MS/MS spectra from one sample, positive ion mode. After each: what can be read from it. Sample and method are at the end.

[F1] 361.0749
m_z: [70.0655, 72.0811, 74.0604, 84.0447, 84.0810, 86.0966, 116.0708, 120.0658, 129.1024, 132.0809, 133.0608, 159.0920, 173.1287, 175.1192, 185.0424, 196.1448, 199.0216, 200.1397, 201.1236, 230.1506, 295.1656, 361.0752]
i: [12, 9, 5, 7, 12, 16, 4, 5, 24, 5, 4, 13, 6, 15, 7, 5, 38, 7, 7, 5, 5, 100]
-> Precursor loses C6H10O5 to 199.0216, C6H8O6 to 185.0424. Fragments with one fitting formula: 159.0920 C10H11N2+, 132.0809 C9H10N+, 129.1024 C6H13N2O+, 120.0658 C4H10NO3+, 116.0708 C5H10NO2+, 86.0966 C5H12N+, 84.0810 C5H10N+, 84.0447 C4H6NO+, 74.0604 C3H8NO+, 72.0811 C4H10N+, 70.0655 C4H8N+. Often a marker: 159.0920 (tryptophan immonium), 86.0966 (leucine or isoleucine immonium), 84.0810 (lysine or pipecolate immonium); isomers are possible. Formula: undetermined. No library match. Eluted at 166 s.

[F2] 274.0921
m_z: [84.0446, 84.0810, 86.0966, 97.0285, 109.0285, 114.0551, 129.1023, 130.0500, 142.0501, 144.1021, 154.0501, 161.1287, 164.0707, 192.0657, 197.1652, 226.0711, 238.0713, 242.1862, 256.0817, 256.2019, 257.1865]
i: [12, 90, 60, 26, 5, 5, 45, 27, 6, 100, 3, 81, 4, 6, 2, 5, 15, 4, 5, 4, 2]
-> Ion formula C11H16NO7+; adduct and structure open. This scan alone may not settle the call. Eluted at 157 s.
Candidates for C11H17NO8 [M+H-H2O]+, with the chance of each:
  N-Fructosyl pyroglutamate, O=C(O)C1CCC(=O)N1CC1(O)OC(CO)C(O)C1O, p=10%
  O=C(O)C1CCC(=O)N1CC1(O)OCC(O)C(O)C1O, p=5%
  O=C(CN1C(=O)CCC1C(=O)O)C(O)C(O)C(O)CO, p=3%
  not listed, p=82%
Peak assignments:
  m/z 84.0446 C4H6NO+ (C7H10O6 lost)
  m/z 84.0810 C5H10N+ (C6H6O7 lost)
  m/z 86.0966 C5H12N+ (C6H4O7 lost)
  m/z 97.0285 C5H5O2+ (C6H11NO5 lost)
  m/z 109.0285 C6H5O2+ (C5H11NO5 lost)
  m/z 114.0551 C5H8NO2+ (C6H8O5 lost)
  m/z 130.0500 C5H8NO3+ (C6H8O4 lost)
  m/z 142.0501 C6H8NO3+ (C5H8O4 lost)
  m/z 144.1021 C7H14NO2+ (C4H2O5 lost)
  m/z 192.0657 C10H10NO3+ (CH6O4 lost)
  m/z 226.0711 C10H12NO5+ (CH4O2 lost)
  m/z 238.0713 C11H12NO5+ (2 H2O lost)
  m/z 256.0817 C11H14NO6+ (H2O lost)

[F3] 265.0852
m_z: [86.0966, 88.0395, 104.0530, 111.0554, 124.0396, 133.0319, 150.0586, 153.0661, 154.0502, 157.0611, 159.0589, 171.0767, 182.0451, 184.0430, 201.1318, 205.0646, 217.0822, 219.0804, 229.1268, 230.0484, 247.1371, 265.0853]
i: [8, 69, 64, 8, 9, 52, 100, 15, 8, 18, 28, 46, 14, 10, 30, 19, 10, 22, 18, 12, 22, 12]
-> Tentatively Asp-Met, CSCCC(NC(=O)C(N)CC(=O)O)C(=O)O or a related isomer (C9H16N2O5S, [M+H]+). Eluted at 144 s.
Candidates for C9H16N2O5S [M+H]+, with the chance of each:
  Asp-Met, CSCCC(NC(=O)C(N)CC(=O)O)C(=O)O, p=63%
  not listed, p=37%
Peak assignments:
  m/z 86.0966 C5H12N+ (C4H5NO5S lost)
  m/z 88.0395 C3H6NO2+ (C6H11NO3S lost)
  m/z 104.0530 C4H10NS+ (C5H7NO5 lost)
  m/z 111.0554 C5H7N2O+ (C4H10O4S lost)
  m/z 124.0396 C6H6NO2+ (C3H11NO3S lost)
  m/z 133.0319 C5H9O2S+ (C4H8N2O3 lost)
  m/z 150.0586 C5H12NO2S+ (C4H5NO3 lost)
  m/z 153.0661 C7H9N2O2+ (C2H8O3S lost)
  m/z 154.0502 C7H8NO3+ (C2H9NO2S lost)
  m/z 157.0611 C6H9N2O3+ (C3H8O2S lost)
  m/z 159.0589 C6H11N2OS+ (C3H6O4 lost)
  m/z 171.0767 C7H11N2O3+ (C2H6O2S lost)
  m/z 182.0451 C8H8NO4+ (CH9NOS lost)
  m/z 184.0430 C8H10NO2S+ (CH7NO3 lost)
  m/z 205.0646 C7H13N2O3S+ (C2H4O2 lost)
  m/z 217.0822 C8H13N2O5+ (CH4S lost)
  m/z 219.0804 C8H15N2O3S+ (CH2O2 lost)
  m/z 230.0484 C9H12NO4S+ (H2O + NH3 lost)
  m/z 265.0853 precursor

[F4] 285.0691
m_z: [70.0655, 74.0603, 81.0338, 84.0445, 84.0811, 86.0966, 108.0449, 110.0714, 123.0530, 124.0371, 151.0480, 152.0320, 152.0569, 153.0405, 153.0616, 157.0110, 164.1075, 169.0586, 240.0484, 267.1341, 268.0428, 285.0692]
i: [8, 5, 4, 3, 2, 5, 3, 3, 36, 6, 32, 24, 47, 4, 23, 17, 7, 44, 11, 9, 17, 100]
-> Best ion formula, uncertain: C9H14N2NaO7+. Eluted at 175 s.
Candidates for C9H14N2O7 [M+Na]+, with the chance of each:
  NC(=O)CCC(NC(=O)C(O)CC(=O)O)C(=O)O (in silico), p=7%
  NC(=O)CCC(NC(=O)CC(O)C(=O)O)C(=O)O (in silico), p=3%
  not listed, p=90%
Peak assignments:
  m/z 70.0655 C4H8N+
  m/z 74.0603 C3H8NO+
  m/z 81.0338 C5H5O+
  m/z 84.0445 C4H6NO+
  m/z 84.0811 C5H10N+
  m/z 86.0966 C5H12N+ (C4H2NNaO7 lost)
  m/z 108.0449 C6H6NO+ (C3H8NNaO6 lost)
  m/z 123.0530 C4H8N2NaO+ (C5H6O6 lost)
  m/z 124.0371 C4H7NNaO2+ (C5H7NO5 lost)
  m/z 151.0480 C5H8N2NaO2+ (C4H6O5 lost)
  m/z 152.0320 C5H7NNaO3+ (C4H7NO4 lost)
  m/z 153.0405 C4H9O6+ (C5H5N2NaO lost)
  m/z 157.0110 C4H6NaO5+ (C5H8N2O2 lost)
  m/z 169.0586 C5H10N2NaO3+ (C4H4O4 lost)
  m/z 240.0484 C8H11NNaO6+ (CH3NO lost)
  m/z 268.0428 C9H11NNaO7+ (NH3 lost)
  m/z 285.0692 precursor

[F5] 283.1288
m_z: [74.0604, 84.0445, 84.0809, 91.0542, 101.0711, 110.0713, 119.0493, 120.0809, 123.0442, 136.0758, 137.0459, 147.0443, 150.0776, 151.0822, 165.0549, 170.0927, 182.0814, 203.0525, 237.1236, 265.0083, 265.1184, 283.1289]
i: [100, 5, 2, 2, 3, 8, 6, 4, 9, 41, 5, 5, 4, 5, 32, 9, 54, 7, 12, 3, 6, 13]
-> Likely Thr-Tyr, CC(O)C(N)C(=O)NC(Cc1ccc(O)cc1)C(=O)O or a close isomer (C13H18N2O5, [M+H]+). Likely class: Carboxylic acids and derivatives. Eluted at 173 s.
Candidates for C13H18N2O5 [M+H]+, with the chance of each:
  Thr-Tyr, CC(O)C(N)C(=O)NC(Cc1ccc(O)cc1)C(=O)O, p=75%
  not listed, p=25%
Peak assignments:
  m/z 74.0604 C3H8NO+
  m/z 84.0445 C4H6NO+ (C9H13NO4 lost)
  m/z 119.0493 C8H7O+ (C5H12N2O4 lost)
  m/z 120.0809 C8H10N+ (C5H9NO5 lost)
  m/z 123.0442 C7H7O2+ (C6H12N2O3 lost)
  m/z 136.0758 C8H10NO+ (C5H9NO4 lost)
  m/z 147.0443 C9H7O2+ (C4H12N2O3 lost)
  m/z 165.0549 C9H9O3+ (C4H10N2O2 lost)
  m/z 182.0814 C9H12NO3+ (C4H7NO2 lost)
  m/z 237.1236 C12H17N2O3+ (CH2O2 lost)
  m/z 265.1184 C13H17N2O4+ (H2O lost)
  m/z 283.1289 precursor

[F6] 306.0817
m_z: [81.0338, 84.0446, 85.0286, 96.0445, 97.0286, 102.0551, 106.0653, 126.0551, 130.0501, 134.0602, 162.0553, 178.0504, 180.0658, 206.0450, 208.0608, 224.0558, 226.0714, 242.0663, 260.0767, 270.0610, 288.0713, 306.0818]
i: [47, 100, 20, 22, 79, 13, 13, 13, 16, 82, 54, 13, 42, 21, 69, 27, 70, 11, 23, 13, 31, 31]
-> Likely calcium adduct ion: CaC5H20N3O9+. Eluted at 157 s.

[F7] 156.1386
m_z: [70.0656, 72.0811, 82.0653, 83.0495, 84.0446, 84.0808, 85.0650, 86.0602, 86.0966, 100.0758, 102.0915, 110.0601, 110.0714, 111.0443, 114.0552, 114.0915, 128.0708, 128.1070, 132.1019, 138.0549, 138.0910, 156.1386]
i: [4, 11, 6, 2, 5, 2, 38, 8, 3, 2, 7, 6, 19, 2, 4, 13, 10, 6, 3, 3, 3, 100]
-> Best ion formula, uncertain: C9H18NO+. Eluted at 183 s.
Peak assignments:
  m/z 70.0656 C4H8N+ (C5H10O lost)
  m/z 72.0811 C4H10N+ (C5H8O lost)
  m/z 82.0653 C5H8N+ (C4H10O lost)
  m/z 83.0495 C5H7O+ (C4H11N lost)
  m/z 84.0446 C4H6NO+ (C5H12 lost)
  m/z 84.0808 C5H10N+ (C4H8O lost)
  m/z 85.0650 C5H9O+ (C4H9N lost)
  m/z 86.0602 C4H8NO+ (C5H10 lost)
  m/z 86.0966 C5H12N+ (C4H6O lost)
  m/z 100.0758 C5H10NO+ (C4H8 lost)
  m/z 102.0915 C5H12NO+ (C4H6 lost)
  m/z 114.0915 C6H12NO+ (C3H6 lost)
  m/z 128.1070 C7H14NO+ (C2H4 lost)
  m/z 156.1386 precursor

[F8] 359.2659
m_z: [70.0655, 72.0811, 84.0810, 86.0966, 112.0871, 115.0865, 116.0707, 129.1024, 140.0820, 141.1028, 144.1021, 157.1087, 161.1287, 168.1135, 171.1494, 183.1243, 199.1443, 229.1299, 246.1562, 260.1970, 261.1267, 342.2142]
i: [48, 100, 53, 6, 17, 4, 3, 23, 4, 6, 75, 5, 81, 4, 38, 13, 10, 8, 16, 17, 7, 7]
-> C17H35N4O4+; most likely C17H34N4O4 as [M+H]+. No structure assigned. Eluted at 155 s.
Candidates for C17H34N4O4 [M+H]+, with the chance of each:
  COC(=O)C(CCCCN)NC(=O)C(NC(=O)C(N)C(C)C)C(C)C (in silico), p=9%
  CNCCCCC(NC(=O)C(NC(=O)C(N)C(C)C)C(C)C)C(=O)O (in silico), p=5%
  not listed, p=86%
Peak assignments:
  m/z 70.0655 C4H8N+
  m/z 72.0811 C4H10N+
  m/z 84.0810 C5H10N+
  m/z 86.0966 C5H12N+
  m/z 112.0871 C5H10N3+
  m/z 129.1024 C6H13N2O+
  m/z 140.0820 C6H10N3O+
  m/z 141.1028 C7H13N2O+
  m/z 144.1021 C7H14NO2+
  m/z 157.1087 C6H13N4O+
  m/z 161.1287 C7H17N2O2+ (C10H18N2O2 lost)
  m/z 168.1135 C8H14N3O+ (C9H21NO3 lost)
  m/z 171.1494 C9H19N2O+ (C8H16N2O3 lost)
  m/z 183.1243 C8H15N4O+ (C9H20O3 lost)
  m/z 199.1443 C10H19N2O2+ (C7H16N2O2 lost)
  m/z 229.1299 C9H17N4O3+ (C8H18O lost)
  m/z 260.1970 C12H26N3O3+ (C5H9NO lost)

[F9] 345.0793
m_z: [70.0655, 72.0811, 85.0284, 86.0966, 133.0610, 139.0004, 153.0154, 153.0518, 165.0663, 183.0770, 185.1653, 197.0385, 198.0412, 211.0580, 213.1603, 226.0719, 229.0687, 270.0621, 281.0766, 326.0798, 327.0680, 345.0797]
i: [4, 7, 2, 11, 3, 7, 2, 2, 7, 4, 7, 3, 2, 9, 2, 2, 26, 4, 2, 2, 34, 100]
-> Precursor loses H2O to 327.0680. Fragments with one fitting formula: 86.0966 C5H12N+, 85.0284 C4H5O2+, 72.0811 C4H10N+, 70.0655 C4H8N+. Often a marker: 86.0966 (leucine or isoleucine immonium); isomers are possible. Formula: undetermined. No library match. Eluted at 152 s.

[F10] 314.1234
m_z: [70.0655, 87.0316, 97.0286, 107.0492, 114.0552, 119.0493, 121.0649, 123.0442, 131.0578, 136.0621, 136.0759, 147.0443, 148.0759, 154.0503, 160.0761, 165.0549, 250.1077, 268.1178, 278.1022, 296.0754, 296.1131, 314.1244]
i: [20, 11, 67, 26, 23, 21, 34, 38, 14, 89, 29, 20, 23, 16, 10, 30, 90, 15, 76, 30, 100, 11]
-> Best ion formula, uncertain: C14H20NO7+. Eluted at 146 s.
Peak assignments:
  m/z 70.0655 C4H8N+
  m/z 97.0286 C5H5O2+
  m/z 107.0492 C7H7O+
  m/z 114.0552 C5H8NO2+
  m/z 119.0493 C8H7O+ (C6H13NO6 lost)
  m/z 121.0649 C8H9O+ (C6H11NO6 lost)
  m/z 123.0442 C7H7O2+ (C7H13NO5 lost)
  m/z 136.0759 C8H10NO+ (C6H10O6 lost)
  m/z 147.0443 C9H7O2+ (C5H13NO5 lost)
  m/z 148.0759 C9H10NO+ (C5H10O6 lost)
  m/z 154.0503 C7H8NO3+ (C7H12O4 lost)
  m/z 160.0761 C10H10NO+ (C4H10O6 lost)
  m/z 165.0549 C9H9O3+ (C5H11NO4 lost)
  m/z 250.1077 C13H16NO4+ (CH2O2 + H2O lost)
  m/z 268.1178 C13H18NO5+ (CH2O2 lost)
  m/z 278.1022 C14H16NO5+ (2 H2O lost)
  m/z 296.1131 C14H18NO6+ (H2O lost)
  m/z 314.1244 precursor

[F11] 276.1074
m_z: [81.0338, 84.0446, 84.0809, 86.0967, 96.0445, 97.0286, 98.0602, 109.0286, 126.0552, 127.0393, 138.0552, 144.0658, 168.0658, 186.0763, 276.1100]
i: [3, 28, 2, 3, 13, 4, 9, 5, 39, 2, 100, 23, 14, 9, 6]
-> Tentatively N-Acetylmuramic Acid, CC(=O)NC1C(O)OC(CO)C(O)C1OC(C)C(=O)O (C11H19NO8, [M+H-H2O]+). Eluted at 191 s.
Candidates, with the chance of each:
  N-Acetylmuramic Acid, CC(=O)NC1C(O)OC(CO)C(O)C1OC(C)C(=O)O as [M+H-H2O]+, p=67%
  CC(O)=NC1C2OCC(O2)C(O)C1OC(C)C(=O)O as [M+H]+, p=13%
  not listed, p=20%
Peak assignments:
  m/z 84.0446 C4H6NO+ (C7H12O6 lost)
  m/z 96.0445 C5H6NO+ (C6H12O6 lost)
  m/z 98.0602 C5H8NO+ (C6H10O6 lost)
  m/z 109.0286 C6H5O2+ (C5H13NO5 lost)
  m/z 126.0552 C6H8NO2+ (C5H10O5 lost)
  m/z 138.0552 C7H8NO2+ (C4H10O5 lost)
  m/z 144.0658 C6H10NO3+ (C5H8O4 lost)
  m/z 168.0658 C8H10NO3+ (C3H8O4 lost)
  m/z 186.0763 C8H12NO4+ (C3H6O3 lost)
  m/z 276.1100 precursor

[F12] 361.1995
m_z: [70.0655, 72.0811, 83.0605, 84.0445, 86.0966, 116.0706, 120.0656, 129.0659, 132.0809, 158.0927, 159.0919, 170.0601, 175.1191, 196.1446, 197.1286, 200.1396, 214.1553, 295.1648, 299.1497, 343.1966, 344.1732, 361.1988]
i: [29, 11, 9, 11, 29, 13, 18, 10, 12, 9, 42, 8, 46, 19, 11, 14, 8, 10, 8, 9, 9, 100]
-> Tentatively tryptophylarginine, NC(N)=NCCCC(NC(=O)C(N)Cc1c[nH]c2ccccc12)C(=O)O or a related isomer (C17H24N6O3, [M+H]+). Eluted at 182 s.
Candidates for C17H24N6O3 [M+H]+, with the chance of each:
  tryptophylarginine, NC(N)=NCCCC(NC(=O)C(N)Cc1c[nH]c2ccccc12)C(=O)O, p=54%
  N=C(N)NCCCC(N)C(=O)NC(Cc1c[nH]c2ccccc12)C(=O)O, p=10%
  not listed, p=36%
Peak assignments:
  m/z 70.0655 C4H8N+
  m/z 72.0811 C4H10N+
  m/z 83.0605 C4H7N2+
  m/z 84.0445 C4H6NO+
  m/z 86.0966 C5H12N+
  m/z 116.0706 C5H10NO2+
  m/z 120.0656 C4H10NO3+
  m/z 129.0659 C5H9N2O2+
  m/z 132.0809 C9H10N+
  m/z 158.0927 C6H12N3O2+
  m/z 159.0919 C10H11N2+
  m/z 170.0601 C11H8NO+ (C6H17N5O2 lost)
  m/z 175.1191 C6H15N4O2+ (C11H10N2O lost)
  m/z 196.1446 C10H18N3O+ (C7H7N3O2 lost)
  m/z 197.1286 C10H17N2O2+ (C7H8N4O lost)
  m/z 200.1396 C9H18N3O2+ (C8H7N3O lost)
  m/z 214.1553 C10H20N3O2+ (C7H5N3O lost)
  m/z 295.1648 C13H21N5O3+•
  m/z 299.1497 C16H19N4O2+ (CH6N2O lost)
  m/z 344.1732 C17H22N5O3+ (NH3 lost)
  m/z 361.1988 precursor

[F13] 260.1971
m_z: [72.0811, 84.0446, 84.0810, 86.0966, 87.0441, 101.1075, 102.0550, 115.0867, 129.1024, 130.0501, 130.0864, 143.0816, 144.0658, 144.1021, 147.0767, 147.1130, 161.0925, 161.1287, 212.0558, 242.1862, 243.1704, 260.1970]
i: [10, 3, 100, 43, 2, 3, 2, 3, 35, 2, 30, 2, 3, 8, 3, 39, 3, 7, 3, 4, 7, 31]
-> Tentatively H-Lys-Leu-OH, CC(C)CC(NC(=O)C(N)CCCCN)C(=O)O or a related isomer (C12H25N3O3, [M+H]+). Eluted at 140 s.
Candidates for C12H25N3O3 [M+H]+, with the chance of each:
  H-Lys-Leu-OH, CC(C)CC(NC(=O)C(N)CCCCN)C(=O)O, p=56%
  Lysyl-Isoleucine, CCC(C)C(NC(=O)C(N)CCCCN)C(=O)O, p=4%
  not listed, p=40%
Peak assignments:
  m/z 72.0811 C4H10N+ (C8H16N2O3 lost)
  m/z 84.0810 C5H10N+ (C7H16N2O3 lost)
  m/z 86.0966 C5H12N+ (C7H14N2O3 lost)
  m/z 129.1024 C6H13N2O+ (C6H13NO2 lost)
  m/z 130.0864 C6H12NO2+ (C6H14N2O lost)
  m/z 144.1021 C7H14NO2+ (C5H12N2O lost)
  m/z 147.1130 C6H15N2O2+ (C6H11NO lost)
  m/z 161.1287 C7H17N2O2+ (C5H9NO lost)
  m/z 243.1704 C12H23N2O3+ (NH3 lost)
  m/z 260.1970 precursor

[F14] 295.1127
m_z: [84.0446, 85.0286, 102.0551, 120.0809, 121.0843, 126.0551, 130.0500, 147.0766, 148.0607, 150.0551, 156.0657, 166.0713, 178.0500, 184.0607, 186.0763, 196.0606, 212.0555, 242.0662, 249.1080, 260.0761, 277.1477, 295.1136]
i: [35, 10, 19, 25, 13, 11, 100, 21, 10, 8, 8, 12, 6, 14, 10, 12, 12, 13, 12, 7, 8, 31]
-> Best ion formula, uncertain: C10H19N2O8+. Likely class: Carboxylic acids and derivatives. Eluted at 159 s.
Peak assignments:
  m/z 84.0446 C4H6NO+
  m/z 85.0286 C4H5O2+
  m/z 102.0551 C4H8NO2+ (C6H11NO6 lost)
  m/z 120.0809 C8H10N+ (C2H9NO8 lost)
  m/z 126.0551 C6H8NO2+ (C4H11NO6 lost)
  m/z 130.0500 C5H8NO3+ (C5H11NO5 lost)
  m/z 147.0766 C5H11N2O3+ (C5H8O5 lost)
  m/z 148.0607 C5H10NO4+ (C5H9NO4 lost)
  m/z 150.0551 C8H8NO2+ (C2H11NO6 lost)
  m/z 156.0657 C7H10NO3+ (C3H9NO5 lost)
  m/z 166.0713 C5H12NO5+ (C5H7NO3 lost)
  m/z 178.0500 C9H8NO3+ (CH11NO5 lost)
  m/z 184.0607 C8H10NO4+ (C2H9NO4 lost)
  m/z 186.0763 C8H12NO4+ (C2H7NO4 lost)
  m/z 196.0606 C9H10NO4+ (CH9NO4 lost)
  m/z 212.0555 C9H10NO5+ (CH9NO3 lost)
  m/z 242.0662 C10H12NO6+ (2 H2O + NH3 lost)
  m/z 249.1080 C9H17N2O6+ (CH2O2 lost)
  m/z 260.0761 C10H14NO7+ (H2O + NH3 lost)
  m/z 295.1136 precursor

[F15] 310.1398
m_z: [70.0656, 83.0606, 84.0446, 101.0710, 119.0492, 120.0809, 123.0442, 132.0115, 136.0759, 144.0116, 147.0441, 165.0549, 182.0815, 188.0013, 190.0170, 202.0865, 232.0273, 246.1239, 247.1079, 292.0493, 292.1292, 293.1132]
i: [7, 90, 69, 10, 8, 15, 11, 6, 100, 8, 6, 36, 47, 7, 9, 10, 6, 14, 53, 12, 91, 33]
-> Tentatively Gln-Tyr, NC(=O)CCC(N)C(=O)NC(Cc1ccc(O)cc1)C(=O)O or a related isomer (C14H19N3O5, [M+H]+). Eluted at 174 s.
Candidates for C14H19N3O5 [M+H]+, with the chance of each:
  Gln-Tyr, NC(=O)CCC(N)C(=O)NC(Cc1ccc(O)cc1)C(=O)O, p=70%
  not listed, p=30%
Peak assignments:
  m/z 70.0656 C4H8N+
  m/z 83.0606 C4H7N2+
  m/z 84.0446 C4H6NO+
  m/z 101.0710 C4H9N2O+
  m/z 119.0492 C8H7O+ (C6H13N3O4 lost)
  m/z 120.0809 C8H10N+ (C6H10N2O5 lost)
  m/z 123.0442 C7H7O2+ (C7H13N3O3 lost)
  m/z 136.0759 C8H10NO+ (C6H10N2O4 lost)
  m/z 147.0441 C9H7O2+ (C5H13N3O3 lost)
  m/z 165.0549 C9H9O3+ (C5H11N3O2 lost)
  m/z 182.0815 C9H12NO3+ (C5H8N2O2 lost)
  m/z 202.0865 C12H12NO2+ (C2H8N2O3 lost)
  m/z 246.1239 C13H16N3O2+ (CH2O2 + H2O lost)
  m/z 247.1079 C13H15N2O3+ (CH5NO2 lost)
  m/z 292.1292 C14H18N3O4+ (H2O lost)
  m/z 293.1132 C14H17N2O5+ (NH3 lost)

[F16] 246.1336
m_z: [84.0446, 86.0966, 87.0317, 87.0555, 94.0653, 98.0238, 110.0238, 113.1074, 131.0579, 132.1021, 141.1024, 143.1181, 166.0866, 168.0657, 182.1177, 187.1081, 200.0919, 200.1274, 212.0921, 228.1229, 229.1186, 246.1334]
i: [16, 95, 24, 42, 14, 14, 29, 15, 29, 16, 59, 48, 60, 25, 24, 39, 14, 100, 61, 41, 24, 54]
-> Best ion formula, uncertain: C11H20NO5+. Eluted at 167 s.
Peak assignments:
  m/z 84.0446 C4H6NO+ (C7H14O4 lost)
  m/z 86.0966 C5H12N+ (C6H8O5 lost)
  m/z 94.0653 C6H8N+ (C5H12O5 lost)
  m/z 98.0238 C4H4NO2+ (C7H16O3 lost)
  m/z 110.0238 C5H4NO2+ (C6H16O3 lost)
  m/z 132.1021 C6H14NO2+ (C5H6O3 lost)
  m/z 166.0866 C9H12NO2+ (C2H8O3 lost)
  m/z 168.0657 C8H10NO3+ (C3H10O2 lost)
  m/z 182.1177 C10H16NO2+ (CH2O2 + H2O lost)
  m/z 200.0919 C9H14NO4+ (C2H6O lost)
  m/z 200.1274 C10H18NO3+ (CH2O2 lost)
  m/z 212.0921 C10H14NO4+ (CH6O lost)
  m/z 228.1229 C11H18NO4+ (H2O lost)
  m/z 246.1334 precursor

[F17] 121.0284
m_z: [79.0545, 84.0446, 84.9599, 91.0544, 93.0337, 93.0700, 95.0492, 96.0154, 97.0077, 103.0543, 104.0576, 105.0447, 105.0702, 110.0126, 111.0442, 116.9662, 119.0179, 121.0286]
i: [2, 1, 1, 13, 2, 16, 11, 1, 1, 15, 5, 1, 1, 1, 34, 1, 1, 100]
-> Ion formula C7H5O2+; adduct and structure open. Eluted at 179 s.

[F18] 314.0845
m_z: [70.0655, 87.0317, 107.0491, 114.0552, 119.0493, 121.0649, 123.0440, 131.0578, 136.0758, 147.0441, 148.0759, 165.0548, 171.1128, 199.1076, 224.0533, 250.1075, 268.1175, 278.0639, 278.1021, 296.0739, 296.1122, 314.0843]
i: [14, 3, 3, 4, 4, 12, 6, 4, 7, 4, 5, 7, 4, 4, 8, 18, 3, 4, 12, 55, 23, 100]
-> Precursor loses H2O to 296.0739. Fragments with one fitting formula: 136.0758 C8H10NO+, 123.0440 C7H7O2+, 121.0649 C8H9O+, 114.0552 C5H8NO2+, 107.0491 C7H7O+, 70.0655 C4H8N+. Often a marker: 70.0655 (proline immonium); isomers are possible. Formula: undetermined. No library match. Eluted at 159 s.

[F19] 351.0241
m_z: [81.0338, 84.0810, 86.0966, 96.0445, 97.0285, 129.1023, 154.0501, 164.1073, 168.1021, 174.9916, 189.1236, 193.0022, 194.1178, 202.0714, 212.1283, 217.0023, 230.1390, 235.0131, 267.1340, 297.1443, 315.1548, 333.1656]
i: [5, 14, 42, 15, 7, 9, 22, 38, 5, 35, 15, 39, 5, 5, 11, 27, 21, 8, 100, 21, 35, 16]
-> Precursor loses C6H8O6 to 174.9916. Fragments with one fitting formula: 154.0501 C7H8NO3+, 129.1023 C6H13N2O+, 97.0285 C5H5O2+, 96.0445 C5H6NO+, 86.0966 C5H12N+, 84.0810 C5H10N+, 81.0338 C5H5O+. Often a marker: 86.0966 (leucine or isoleucine immonium); isomers are possible. Formula: undetermined. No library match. Eluted at 149 s.

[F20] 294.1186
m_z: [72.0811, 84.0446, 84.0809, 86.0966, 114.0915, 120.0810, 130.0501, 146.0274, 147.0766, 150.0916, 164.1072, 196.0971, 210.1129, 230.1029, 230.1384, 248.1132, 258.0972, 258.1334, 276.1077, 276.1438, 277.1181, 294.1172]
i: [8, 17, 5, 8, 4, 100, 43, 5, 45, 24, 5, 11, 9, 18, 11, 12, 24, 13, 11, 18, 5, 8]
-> C11H20NO8+; most likely C11H19NO8 as [M+H]+. No structure assigned. Eluted at 163 s.
Candidates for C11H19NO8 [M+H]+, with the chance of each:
  CC(C)C(NC(=O)C1OC(O)C(O)C(O)C1O)C(=O)O (in silico), p=12%
  CC(C)C(NC(=O)C(O)C(O)C(O)C(O)C=O)C(=O)O (in silico), p=4%
  not listed, p=84%
Peak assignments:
  m/z 72.0811 C4H10N+
  m/z 84.0446 C4H6NO+
  m/z 84.0809 C5H10N+
  m/z 86.0966 C5H12N+
  m/z 114.0915 C6H12NO+ (C5H8O7 lost)
  m/z 120.0810 C8H10N+ (C3H10O8 lost)
  m/z 130.0501 C5H8NO3+ (C6H12O5 lost)
  m/z 150.0916 C9H12NO+ (C2H8O7 lost)
  m/z 164.1072 C10H14NO+ (CH6O7 lost)
  m/z 196.0971 C10H14NO3+ (CH6O5 lost)
  m/z 230.1029 C10H16NO5+ (CH2O2 + H2O lost)
  m/z 248.1132 C10H18NO6+ (CH2O2 lost)
  m/z 258.0972 C11H16NO6+ (2 H2O lost)
  m/z 276.1077 C11H18NO7+ (H2O lost)
  m/z 294.1172 precursor

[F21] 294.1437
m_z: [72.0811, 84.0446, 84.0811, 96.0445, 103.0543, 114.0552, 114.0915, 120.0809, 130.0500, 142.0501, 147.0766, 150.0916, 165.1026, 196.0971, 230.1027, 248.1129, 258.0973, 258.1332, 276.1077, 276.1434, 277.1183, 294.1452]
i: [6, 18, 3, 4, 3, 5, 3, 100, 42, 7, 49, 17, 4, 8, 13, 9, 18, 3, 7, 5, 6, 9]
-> Tentatively Phe-Gln, NC(=O)CCC(NC(=O)C(N)Cc1ccccc1)C(=O)O or a related isomer (C14H19N3O4, [M+H]+). Eluted at 171 s.
Candidates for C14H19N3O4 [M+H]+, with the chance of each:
  Phe-Gln, NC(=O)CCC(NC(=O)C(N)Cc1ccccc1)C(=O)O, p=59%
  not listed, p=41%
Peak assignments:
  m/z 72.0811 C4H10N+
  m/z 84.0446 C4H6NO+
  m/z 96.0445 C5H6NO+ (C9H14N2O3 lost)
  m/z 114.0552 C5H8NO2+ (C9H12N2O2 lost)
  m/z 120.0809 C8H10N+ (C6H10N2O4 lost)
  m/z 130.0500 C5H8NO3+ (C9H12N2O lost)
  m/z 142.0501 C6H8NO3+ (C8H12N2O lost)
  m/z 147.0766 C5H11N2O3+ (C9H9NO lost)
  m/z 150.0916 C9H12NO+ (C5H8N2O3 lost)
  m/z 196.0971 C10H14NO3+ (C4H6N2O lost)
  m/z 277.1183 C14H17N2O4+ (NH3 lost)
  m/z 294.1452 precursor

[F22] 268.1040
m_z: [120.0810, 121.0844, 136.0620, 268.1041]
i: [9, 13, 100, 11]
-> C10H14N5O4+; most likely C10H13N5O4 as [M+H]+. No structure assigned. Eluted at 169 s.
Candidates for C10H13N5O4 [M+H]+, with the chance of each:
  2-(6-aminopurin-9-yl)-5-methoxyoxolane-3,4-diol, COC1OC(n2cnc3c(N)ncnc32)C(O)C1O, p=12%
  2-(hydroxymethyl)-5-(2-imino-1H-purin-9-yl)oxolane-3,4-diol, N=c1nc2c(c[nH]1)ncn2C1OC(CO)C(O)C1O, p=9%
  Adenosine, Nc1ncnc2c1ncn2C1OC(CO)C(O)C1O, p=7%
  not listed, p=72%
Peak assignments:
  m/z 120.0810 C8H10N+ (C2H4N4O4 lost)
  m/z 136.0620 C5H6N5+ (C5H8O4 lost)
  m/z 268.1041 precursor

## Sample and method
Sample origin: Solanum lycopersicum
Mass spectrometer: Q Exactive
Method: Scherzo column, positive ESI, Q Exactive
Extract: methanol-water (1:1)
Material: Mesocarp
Title: Tomato Endophyte Positive Mode
Keywords: Tomato, Endophyte
Accession: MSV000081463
